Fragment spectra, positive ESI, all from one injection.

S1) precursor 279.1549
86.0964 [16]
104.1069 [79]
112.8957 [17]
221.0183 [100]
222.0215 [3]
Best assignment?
Fragments with one fitting formula: 104.1069 C5H14NO+, 86.0964 C5H12N+. No formula scored well. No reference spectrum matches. Elutes at 0.2 min.

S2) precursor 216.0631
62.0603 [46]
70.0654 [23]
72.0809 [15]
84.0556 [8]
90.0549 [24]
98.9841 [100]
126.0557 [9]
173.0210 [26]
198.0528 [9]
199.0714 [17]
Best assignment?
Likely glycerol-3-phosphoethanolamine, NCCOP(=O)(O)OCC(O)CO (C5H14NO6P, [M+H]+). Estimated probability 0.80. Elutes at 0.3 min.
Chance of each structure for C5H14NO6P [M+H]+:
glycerol-3-phosphoethanolamine, NCCOP(=O)(O)OCC(O)CO (80%)
something else (20%)
Assigned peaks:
62.0603: C2H8NO+
70.0654: C4H8N+
72.0809: C4H10N+
90.0549: C3H8NO2+
98.9841: H4O4P+
173.0210: C3H10O6P+ (C2H5N lost)
198.0528: C5H13NO5P+ (H2O lost)

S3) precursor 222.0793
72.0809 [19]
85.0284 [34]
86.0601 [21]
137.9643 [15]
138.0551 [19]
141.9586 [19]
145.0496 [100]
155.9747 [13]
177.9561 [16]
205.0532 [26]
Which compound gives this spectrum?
Tentative composition C8H16NO4S+. Another ion of the same compound would help confirm this. Estimated probability 0.86. Elutes at 0.4 min.
Assigned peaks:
72.0809: C4H10N+
85.0284: C4H5O2+
86.0601: C4H8NO+
138.0551: C7H8NO2+ (CH8O2S lost)
145.0496: C6H9O4+ (C2H7NS lost)
205.0532: C8H13O4S+ (NH3 lost)

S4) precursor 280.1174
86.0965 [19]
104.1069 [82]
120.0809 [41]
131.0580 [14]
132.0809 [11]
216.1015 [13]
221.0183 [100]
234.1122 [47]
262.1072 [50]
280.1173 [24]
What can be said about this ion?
The ion is C14H18NO5+. Estimated probability 0.99. Elutes at 0.6 min.
Chance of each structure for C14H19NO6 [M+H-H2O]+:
O=C(O)C(Cc1ccccc1)NCC(=O)C(O)C(O)CO (15%)
O=C(O)C(Cc1ccccc1)NCC1(O)OCC(O)C1O (7%)
something else (78%)
Assigned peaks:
86.0965: C5H12N+
120.0809: C8H10N+
132.0809: C9H10N+
216.1015: C13H14NO2+ (CH2O2 + H2O lost)
234.1122: C13H16NO3+ (CH2O2 lost)
262.1072: C14H16NO4+ (H2O lost)
280.1173: precursor

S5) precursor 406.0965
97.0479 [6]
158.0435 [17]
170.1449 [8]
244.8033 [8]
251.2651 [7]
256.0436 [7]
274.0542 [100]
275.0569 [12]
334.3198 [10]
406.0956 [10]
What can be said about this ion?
Likely S-N6-succinyladenosine, O=C(O)CC(Nc1ncnc2c1ncn2C1OC(CO)C(O)C1O)C(=O)O (C14H17N5O8, [M+Na]+). Class: Purine nucleosides. Another ion of the same compound would help confirm this. Estimated probability 0.90. Elutes at 0.7 min.
Assigned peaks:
158.0435: C5H5N5Na+
274.0542: C9H9N5NaO4+
406.0956: precursor

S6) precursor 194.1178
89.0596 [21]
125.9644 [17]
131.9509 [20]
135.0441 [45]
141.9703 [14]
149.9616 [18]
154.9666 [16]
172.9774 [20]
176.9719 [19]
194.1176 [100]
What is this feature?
The ion is C11H16NO2+. A better scan would help confirm this. Much of the strong signal is not assigned to this ion. Elutes at 1.0 min.

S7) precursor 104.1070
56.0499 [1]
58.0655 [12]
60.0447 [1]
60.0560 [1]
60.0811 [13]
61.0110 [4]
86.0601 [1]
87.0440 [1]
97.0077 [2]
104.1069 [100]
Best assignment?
Likely Choline, C[N+](C)(C)CCO (C5H14NO, [M]+). Estimated probability 0.90. Elutes at 1.1 min.
Chance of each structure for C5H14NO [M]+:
Choline, C[N+](C)(C)CCO (90%)
something else (10%)
Assigned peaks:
56.0499: C3H6N+ (C2H8O lost)
58.0655: C3H8N+ dimethyliminium
60.0447: C2H6NO+ (C3H8 lost)
60.0811: C3H10N+ protonated trimethylamine
104.1069: precursor

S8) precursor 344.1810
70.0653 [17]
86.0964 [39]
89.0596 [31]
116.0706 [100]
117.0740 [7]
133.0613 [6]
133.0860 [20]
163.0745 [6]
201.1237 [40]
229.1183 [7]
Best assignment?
Tentatively Asp-Ile-Pro, CCC(C)C(NC(=O)C(N)CC(=O)O)C(=O)N1CCCC1C(=O)O or a related isomer (C15H25N3O6, [M+H]+). Estimated probability 0.54. Elutes at 2.1 min.
Chance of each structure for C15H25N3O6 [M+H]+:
Asp-Ile-Pro, CCC(C)C(NC(=O)C(N)CC(=O)O)C(=O)N1CCCC1C(=O)O (54%)
Asp-Leu-Pro, CC(C)CC(NC(=O)C(N)CC(=O)O)C(=O)N1CCCC1C(=O)O (5%)
something else (41%)
Assigned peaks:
70.0653: C4H8N+
86.0964: C5H12N+
89.0596: C4H9O2+
116.0706: C5H10NO2+
133.0613: C4H9N2O3+
133.0860: C6H13O3+
163.0745: C10H11O2+
201.1237: C9H17N2O3+
229.1183: C10H17N2O4+

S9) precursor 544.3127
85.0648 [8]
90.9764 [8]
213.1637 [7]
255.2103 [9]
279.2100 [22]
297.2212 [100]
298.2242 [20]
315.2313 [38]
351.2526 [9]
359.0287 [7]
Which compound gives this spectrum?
Tentative composition C27H46NO10+. A better scan would help confirm this. Estimated probability 0.77. Elutes at 3.0 min.
Chance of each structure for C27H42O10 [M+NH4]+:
CC12CCC(O)CC1CCC1C2CCC2(C)C1CCC2(O)C(=O)COC1OC(C(=O)O)C(O)C(O)C1O (11%)
something else (89%)
Assigned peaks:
85.0648: C5H9O+
213.1637: C16H21+
255.2103: C19H27+
279.2100: C21H27+
297.2212: C21H29O+
315.2313: C21H31O2+
351.2526: C21H35O4+

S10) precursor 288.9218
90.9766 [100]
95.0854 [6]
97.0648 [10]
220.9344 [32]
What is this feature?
No formula scored well. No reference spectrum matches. Elutes at 3.1 min.

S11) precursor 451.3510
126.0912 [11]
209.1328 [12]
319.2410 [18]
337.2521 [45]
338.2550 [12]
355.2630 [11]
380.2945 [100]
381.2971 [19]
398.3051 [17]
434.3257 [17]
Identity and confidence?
Losses from the precursor: NH3 to 434.3257. Tentative formulas, best first: C26H47N2O4+ (75% of fragment height). If C26H47N2O4+: peaks explained: 434.3257 C26H44NO4+, 398.3051 C26H40NO2+, 380.2945 C26H38NO+, 355.2630 C24H35O2+, 337.2521 C24H33O+, 319.2410 C24H31+, 209.1328 C16H17+, 126.0912 C7H12NO+. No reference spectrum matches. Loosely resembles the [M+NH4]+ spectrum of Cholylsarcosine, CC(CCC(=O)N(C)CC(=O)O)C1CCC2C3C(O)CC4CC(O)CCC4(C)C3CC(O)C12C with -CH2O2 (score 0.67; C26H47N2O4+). Elutes at 3.6 min.

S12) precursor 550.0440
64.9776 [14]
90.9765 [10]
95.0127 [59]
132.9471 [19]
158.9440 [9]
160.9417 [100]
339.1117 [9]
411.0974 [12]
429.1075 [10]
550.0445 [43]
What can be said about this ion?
Fragments with one fitting formula: 95.0127 C5H3O2+. No formula scored well. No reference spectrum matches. Elutes at 4.8 min.

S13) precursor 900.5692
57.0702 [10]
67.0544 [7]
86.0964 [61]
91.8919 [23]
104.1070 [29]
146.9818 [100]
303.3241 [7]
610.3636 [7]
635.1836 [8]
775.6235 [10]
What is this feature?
Tentative composition C49H84NNaO10P+. Another ion of the same compound would help confirm this. Estimated probability 0.63. Elutes at 5.8 min.
Assigned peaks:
57.0702: C4H9+
67.0544: C5H7+
86.0964: C5H12N+
104.1070: C5H14NO+
146.9818: C2H5NaO4P+
610.3636: C34H54NNaO5P+

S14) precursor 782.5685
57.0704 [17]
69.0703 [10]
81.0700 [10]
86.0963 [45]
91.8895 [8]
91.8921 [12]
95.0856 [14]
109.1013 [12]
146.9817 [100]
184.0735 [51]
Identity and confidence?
Ion C42H82NNaO8P+, likely [M+Na]+ of C42H82NO8P; structure open. Estimated probability 0.71. Elutes at 5.8 min.
Assigned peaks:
57.0704: C4H9+
69.0703: C5H9+
81.0700: C6H9+
86.0963: C5H12N+
95.0856: C7H11+
109.1013: C8H13+
146.9817: C2H5NaO4P+

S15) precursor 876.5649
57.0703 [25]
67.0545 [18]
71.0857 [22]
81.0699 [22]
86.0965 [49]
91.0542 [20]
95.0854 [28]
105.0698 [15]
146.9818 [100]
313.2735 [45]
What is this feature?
Fragments with one fitting formula: 105.0698 C8H9+, 95.0854 C7H11+, 91.0542 C7H7+, 86.0965 C5H12N+, 81.0699 C6H9+, 71.0857 C5H11+, 67.0545 C5H7+, 57.0703 C4H9+. No formula scored well. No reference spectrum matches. Elutes at 6.0 min.

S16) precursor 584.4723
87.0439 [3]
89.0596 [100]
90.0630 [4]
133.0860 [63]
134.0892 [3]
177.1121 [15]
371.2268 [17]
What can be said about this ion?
Tentatively CCCCCCCCCCCCCCOCCOCCOCCOCCOCCOCCOCCOCCO or a related isomer (C30H62O9, [M+NH4]+). Estimated probability 0.60. Elutes at 6.5 min.
Chance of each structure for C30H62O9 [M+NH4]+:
CCCCCCCCCCCCCCOCCOCCOCCOCCOCCOCCOCCOCCO (60%)
something else (40%)
Assigned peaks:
89.0596: C4H9O2+
133.0860: C6H13O3+
177.1121: C8H17O4+
371.2268: C16H35O9+

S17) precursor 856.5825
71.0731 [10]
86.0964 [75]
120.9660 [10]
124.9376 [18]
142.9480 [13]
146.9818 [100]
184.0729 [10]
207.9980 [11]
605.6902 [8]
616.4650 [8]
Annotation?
Ion C48H84NNaO8P+, likely [M+Na]+ of C48H84NO8P; structure open. Estimated probability 0.81. Elutes at 6.7 min.
Assigned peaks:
86.0964: C5H12N+
146.9818: C2H5NaO4P+
207.9980: C3H8NNaO6P+

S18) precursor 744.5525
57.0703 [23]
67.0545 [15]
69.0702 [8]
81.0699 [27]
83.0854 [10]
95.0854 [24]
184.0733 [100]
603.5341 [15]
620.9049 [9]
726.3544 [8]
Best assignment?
Tentative composition C41H79NO8P+. Class: Glycerophospholipids. Estimated probability 0.89. Elutes at 6.8 min.
Assigned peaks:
57.0703: C4H9+
67.0545: C5H7+
69.0702: C5H9+
81.0699: C6H9+
83.0854: C6H11+
95.0854: C7H11+
184.0733: C5H15NO4P+
603.5341: C39H71O4+

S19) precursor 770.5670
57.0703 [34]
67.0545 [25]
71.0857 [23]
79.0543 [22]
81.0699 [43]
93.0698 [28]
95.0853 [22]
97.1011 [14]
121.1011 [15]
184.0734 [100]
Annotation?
Tentative composition C43H81NO8P+. Another ion of the same compound would help confirm this. Estimated probability 0.51. Elutes at 6.8 min.
Assigned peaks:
57.0703: C4H9+
67.0545: C5H7+
71.0857: C5H11+
79.0543: C6H7+
81.0699: C6H9+
93.0698: C7H9+
95.0853: C7H11+
97.1011: C7H13+
121.1011: C9H13+
184.0734: C5H15NO4P+

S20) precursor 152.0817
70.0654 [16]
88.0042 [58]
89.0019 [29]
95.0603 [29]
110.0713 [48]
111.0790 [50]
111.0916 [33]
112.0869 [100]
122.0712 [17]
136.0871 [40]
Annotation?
Ion C7H10N3O+, likely [M+H]+ of C7H9N3O; structure open. Estimated probability 0.78. Elutes at 7.8 min.
Assigned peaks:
70.0654: C4H8N+ (C3H2N2O lost)
95.0603: C5H7N2+ (C2H3NO lost)
110.0713: C5H8N3+ (C2H2O lost)
122.0712: C6H8N3+ (CH2O lost)

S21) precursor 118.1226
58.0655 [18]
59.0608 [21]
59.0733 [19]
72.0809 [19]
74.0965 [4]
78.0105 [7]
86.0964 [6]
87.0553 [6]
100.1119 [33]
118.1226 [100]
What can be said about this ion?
Tentatively N,N-Diethylethanolamine, CCN(CC)CCO (C6H15NO, [M+H]+). Class: Organonitrogen compounds. Estimated probability 0.59. Elutes at 8.2 min.
Chance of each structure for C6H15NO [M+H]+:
N,N-Diethylethanolamine, CCN(CC)CCO (59%)
something else (41%)
Assigned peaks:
58.0655: C3H8N+ (C3H8O lost)
72.0809: C4H10N+ (C2H6O lost)
74.0965: C4H12N+ (C2H4O lost)
86.0964: C5H12N+ (CH4O lost)
100.1119: C6H14N+ (H2O lost)
118.1226: precursor

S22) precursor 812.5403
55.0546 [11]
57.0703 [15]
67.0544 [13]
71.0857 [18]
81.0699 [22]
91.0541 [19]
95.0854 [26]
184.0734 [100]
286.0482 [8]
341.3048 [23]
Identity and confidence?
Likely the lipid PS 38:4 (C44H78NO10P, [M+H]+). A better scan would help confirm this. Estimated probability 0.80. Elutes at 8.5 min.
Assigned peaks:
55.0546: C4H7+
57.0703: C4H9+
67.0544: C5H7+
71.0857: C5H11+
81.0699: C6H9+
91.0541: C7H7+
95.0854: C7H11+
184.0734: C5H15NO4P+
286.0482: C11H13NO6P+
341.3048: C21H41O3+

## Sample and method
Organism or sample type: Mus sp.
MS platform: Q Exactive
Material: small intestine lumen contents
Study: Mice GI lumen contents
